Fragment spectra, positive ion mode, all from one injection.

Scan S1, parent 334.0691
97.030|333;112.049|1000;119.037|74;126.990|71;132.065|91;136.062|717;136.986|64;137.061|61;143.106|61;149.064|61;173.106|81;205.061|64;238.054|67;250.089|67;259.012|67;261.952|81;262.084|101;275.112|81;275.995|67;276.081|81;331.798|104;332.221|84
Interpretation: By mass alone: 132.065 C5H10NO3+, 112.049 C4H6N3O+. RT = 1.4 min

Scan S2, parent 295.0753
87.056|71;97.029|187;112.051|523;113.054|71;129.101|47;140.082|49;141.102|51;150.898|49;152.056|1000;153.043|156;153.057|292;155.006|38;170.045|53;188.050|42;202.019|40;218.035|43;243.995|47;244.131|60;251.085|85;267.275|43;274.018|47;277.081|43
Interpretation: By mass alone: 97.029 C5H5O2+, 87.056 C3H7N2O+. RT = 1.5 min

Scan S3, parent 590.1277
97.025|36;135.033|52;136.061|32;138.056|39;151.963|35;152.057|1000 = C5H6N5O+;153.044|66;227.068|158;252.076|29;268.080|32;309.069|29;337.108|29;366.830|31;421.077|33;439.079|52;441.066|60;480.553|58;499.917|40;501.543|32;519.086|40 = C16H20N6O12P+ loss of C3H5NO;588.261|46;590.127|137 = precursor
Interpretation: Tentative composition C19H25N7O13P+. Confidence 0.58. RT = 1.9 min.
Structure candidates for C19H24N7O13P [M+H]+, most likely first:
- Nc1nc2c(ncn2C2OC(CO)C(OP(=O)(O)OCC3OC(n4ccc(=O)[nH]c4=O)C(O)C3O)C2O)c(=O)[nH]1, p=0.15
- Nc1nc2c(ncn2C2OC(COP(=O)(O)OCC3OC(n4ccc(=O)[nH]c4=O)C(O)C3O)C(O)C2O)c(=O)[nH]1, p=0.09
- Nc1nc2c(ncn2C2OC(COP(=O)(O)OC3C(CO)OC(n4ccc(=O)[nH]c4=O)C3O)C(O)C2O)c(=O)[nH]1, p=0.08
- N=c1nc(O)c2ncn(C3OC(COP(=O)(O)OC4C(O)C(CO)OC4n4ccc(O)nc4=O)C(O)C3O)c2[nH]1, p=0.06
- Nc1nc2c(ncn2C2OC(CO)C(O)C2OP(=O)(O)OC2C(O)C(CO)OC2n2ccc(=O)[nH]c2=O)c(=O)[nH]1, p=0.05
- not listed, p=0.57

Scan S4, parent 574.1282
97.027|94;113.037|49 = C2H10O3P+;117.024|34;119.033|38;136.062|1000;176.064|25;227.071|49;249.065|21;268.096|33;309.030|23;348.073|56;349.371|32;382.991|24;416.013|40;428.858|24;439.082|34;442.987|32;457.443|23;487.222|26;528.059|27;561.046|27;574.130|858 = precursor
Interpretation: [M+H]+ of C19H24N7O12P; a weak lead is Nc1ncnc2c1ncn2C1OC(COP(=O)(O)OCC2OC(n3ccc(=O)[nH]c3=O)C(O)C2O)C(O)C1O or something close to it. Confidence 0.51. RT = 1.9 min.
Structure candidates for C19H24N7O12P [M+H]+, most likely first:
- Nc1ncnc2c1ncn2C1OC(CO)C(OP(=O)(O)OCC2OC(n3ccc(=O)[nH]c3=O)C(O)C2O)C1O, p=0.16
- Uridylyladenosine, Nc1ncnc2c1ncn2C1OC(COP(=O)(O)OC2C(CO)OC(n3ccc(=O)[nH]c3=O)C2O)C(O)C1O, p=0.07
- Nc1ncnc2c1ncn2C1OC(COP(=O)(O)OCC2OC(n3ccc(=O)[nH]c3=O)C(O)C2O)C(O)C1O, p=0.03
- not listed, p=0.74

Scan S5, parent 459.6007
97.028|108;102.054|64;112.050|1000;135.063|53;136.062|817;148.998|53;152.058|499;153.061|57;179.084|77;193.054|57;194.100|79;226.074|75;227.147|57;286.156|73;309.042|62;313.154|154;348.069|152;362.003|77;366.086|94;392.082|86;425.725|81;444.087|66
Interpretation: By mass alone: 112.050 C4H6N3O+, 102.054 C4H8NO2+. RT = 2.3 min

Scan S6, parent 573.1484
97.024|205;104.948|89;112.051|346;136.062|624;140.020|92;227.942|92;230.074|92;238.967|86;244.086|79;245.093|106;331.063|92;348.068|320;395.481|86;397.471|86;438.039|92 = C10H13N7O11P+;438.090|86;444.087|102;462.097|241;526.518|106;527.530|116;536.591|106;573.145|1000 = precursor
Interpretation: Likely CpA, Nc1ccn(C2OC(CO)C(OP(=O)(O)OCC3OC(n4cnc5c(N)ncnc54)C(O)C3O)C2O)c(=O)n1 or a close isomer (C19H25N8O11P, [M+H]+). Confidence 0.74. RT = 1.6 min.
Structure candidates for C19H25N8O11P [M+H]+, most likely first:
- Nc1ccn(C2OC(COP(=O)(O)OC3C(O)C(CO)OC3n3cnc4c(N)ncnc43)C(O)C2O)c(=O)n1, p=0.19
- CpA, Nc1ccn(C2OC(CO)C(OP(=O)(O)OCC3OC(n4cnc5c(N)ncnc54)C(O)C3O)C2O)c(=O)n1, p=0.16
- Nc1ccn(C2OC(COP(=O)(O)OC3C(CO)OC(n4cnc5c(N)ncnc54)C3O)C(O)C2O)c(=O)n1, p=0.12
- Nc1ccn(C2OC(COP(=O)(O)C3(O)C(CO)OC(n4cnc5c(N)ncnc54)C3O)C(O)C2O)c(=O)n1, p=0.09
- Nc1ccn(C2OC(CO)C(O)C2OP(=O)(O)OCC2OC(n3cnc4c(N)ncnc43)C(O)C2O)c(=O)n1, p=0.04
- not listed, p=0.40

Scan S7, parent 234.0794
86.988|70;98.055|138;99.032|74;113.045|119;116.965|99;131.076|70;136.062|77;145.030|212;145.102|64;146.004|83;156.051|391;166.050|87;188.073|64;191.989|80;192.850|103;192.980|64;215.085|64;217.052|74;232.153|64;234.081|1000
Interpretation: Precursor loses NH3 to 217.052, CH2O2 to 188.073. RT = 2.3 min

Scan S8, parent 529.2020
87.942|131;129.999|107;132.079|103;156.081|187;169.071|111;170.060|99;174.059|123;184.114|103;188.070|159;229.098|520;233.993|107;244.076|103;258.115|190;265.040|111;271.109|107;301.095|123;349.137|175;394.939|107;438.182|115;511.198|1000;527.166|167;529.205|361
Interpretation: Precursor loses C6H12O6 to 349.137. By mass alone: 156.081 C11H10N+. RT = 2.2 min

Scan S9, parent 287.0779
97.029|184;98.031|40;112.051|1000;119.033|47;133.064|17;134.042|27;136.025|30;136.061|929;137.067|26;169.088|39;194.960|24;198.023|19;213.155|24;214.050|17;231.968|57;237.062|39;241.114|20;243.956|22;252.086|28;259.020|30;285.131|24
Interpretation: Ranked ion formulas (unconfirmed): C13H11N4O4+ (65% of fragment height). The first would be C13H10N4O4 as [M+H]+. Under C13H11N4O4+: peaks explained: 112.051 C4H6N3O+, 97.029 C5H5O2+. RT = 1.6 min

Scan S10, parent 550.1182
97.025|215;112.051|1000;113.053|86;136.061|74;148.044|82;151.034|51 = C3H7N2O5+;208.082|57;220.090|63;226.093|49;227.062|100;244.095|268;245.075|49;265.084|59;299.932|59;332.939|55;344.961|47 = C6H6N2O13P+;344.996|51;370.032|61;380.022|59;439.078|61;542.051|55;550.119|368 = precursor
Interpretation: Tentative composition C18H25N5O13P+. Confidence 0.51. RT = 1.4 min.
Structure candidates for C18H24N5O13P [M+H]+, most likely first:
- Nc1ccn(C2OC(CO)C(OP(=O)(O)OCC3OC(n4ccc(=O)[nH]c4=O)C(O)C3O)C2O)c(=O)n1, p=0.21
- Nc1ccn(C2OC(COP(=O)(O)OC3C(CO)OC(n4ccc(=O)[nH]c4=O)C3O)C(O)C2O)c(=O)n1, p=0.10
- Nc1ccn(C2OC(CO)C(OP(=O)(O)C(O)C3OC(n4ccc(=O)[nH]c4=O)C(O)C3O)C2O)c(=O)n1, p=0.08
- Nc1ccn(C2OC(CO)C(C(OP(=O)(O)O)C3OC(n4ccc(=O)[nH]c4=O)C(O)C3O)C2O)c(=O)n1, p=0.05
- Nc1ccn(C2OC(CC3(CO)OC(n4ccc(=O)[nH]c4=O)C(O)C3OP(=O)(O)O)C(O)C2O)c(=O)n1, p=0.04
- not listed, p=0.52

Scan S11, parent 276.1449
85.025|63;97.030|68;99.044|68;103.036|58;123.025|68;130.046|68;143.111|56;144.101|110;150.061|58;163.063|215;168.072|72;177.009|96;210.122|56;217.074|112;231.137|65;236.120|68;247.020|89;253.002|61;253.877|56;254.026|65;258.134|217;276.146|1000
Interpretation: Tentative composition C12H22NO6+. This scan alone may not settle the call. RT = 0.8 min

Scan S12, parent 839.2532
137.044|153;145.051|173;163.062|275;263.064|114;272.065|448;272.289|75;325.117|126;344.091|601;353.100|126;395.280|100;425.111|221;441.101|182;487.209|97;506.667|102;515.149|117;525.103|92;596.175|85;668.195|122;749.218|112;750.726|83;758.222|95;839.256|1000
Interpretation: Precursor loses C12H20O10 to 515.149. RT = 0.8 min

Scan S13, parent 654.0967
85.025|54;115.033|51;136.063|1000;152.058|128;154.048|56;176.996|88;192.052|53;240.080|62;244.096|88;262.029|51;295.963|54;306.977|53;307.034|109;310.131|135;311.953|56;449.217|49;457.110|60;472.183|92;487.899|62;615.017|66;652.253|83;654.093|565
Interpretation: Tentative composition C19H26N7O15P2+. Confidence 0.63. RT = 1.3 min.
Structure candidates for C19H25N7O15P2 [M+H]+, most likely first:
- Nc1ncnc2c1ncn2C1OC(CO)C(OP(=O)(O)OCC2OC(n3ccc(=O)[nH]c3=O)C(O)C2OP(=O)(O)O)C1O, p=0.35
- Nc1ncnc2c1ncn2C1OC(COP(=O)(OCC2OC(n3ccc(=O)[nH]c3=O)C(O)C2O)OP(=O)(O)O)C(O)C1O, p=0.06
- Nc1ncnc2c1ncn2C1OC(COP(=O)(O)OP(=O)(O)OCC2OC(n3ccc(=O)[nH]c3=O)C(O)C2O)C(O)C1O, p=0.04
- not listed, p=0.55

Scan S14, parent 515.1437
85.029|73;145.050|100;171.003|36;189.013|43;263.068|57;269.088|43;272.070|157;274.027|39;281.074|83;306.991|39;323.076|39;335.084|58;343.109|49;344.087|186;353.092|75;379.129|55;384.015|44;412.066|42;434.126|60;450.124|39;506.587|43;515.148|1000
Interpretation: Precursor loses C6H10O5 to 353.092. By mass alone: 85.029 C4H5O2+. RT = 0.5 min

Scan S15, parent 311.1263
84.046|166 = C4H6NO+;119.048|180 = C8H7O+;121.068|138;121.085|102 = C5H13O3+;123.044|124 = C7H7O2+;134.979|88;136.075|322 = C8H10NO+;149.023|95 = C8H5O3+;149.059|99 = C9H9O2+;152.060|117;165.056|163 = C9H9O3+;182.081|569 = C9H12NO3+;202.090|177;212.063|95;237.100|92;239.044|138;242.126|99;248.099|102;292.098|92;299.186|99;309.130|110;311.124|1000 = precursor
Interpretation: Likely Glutamyltyrosine, NC(CCC(=O)NC(Cc1ccc(O)cc1)C(=O)O)C(=O)O or a close isomer (C14H18N2O6, [M+H]+). Likely class: Carboxylic acids and derivatives. Confidence 0.74. RT = 1.4 min.
Structure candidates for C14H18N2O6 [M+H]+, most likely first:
- Glutamyltyrosine, NC(CCC(=O)NC(Cc1ccc(O)cc1)C(=O)O)C(=O)O, p=0.45
- alpha-Glutamyl-Tyrosine, NC(CCC(=O)O)C(=O)NC(Cc1ccc(O)cc1)C(=O)O, p=0.09
- not listed, p=0.46

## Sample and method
Organism: Mus musculus
MS platform: Bruker impact HD (Q-TOF)
Time: embryonic day 17.5
Material: fetal liver
Dataset: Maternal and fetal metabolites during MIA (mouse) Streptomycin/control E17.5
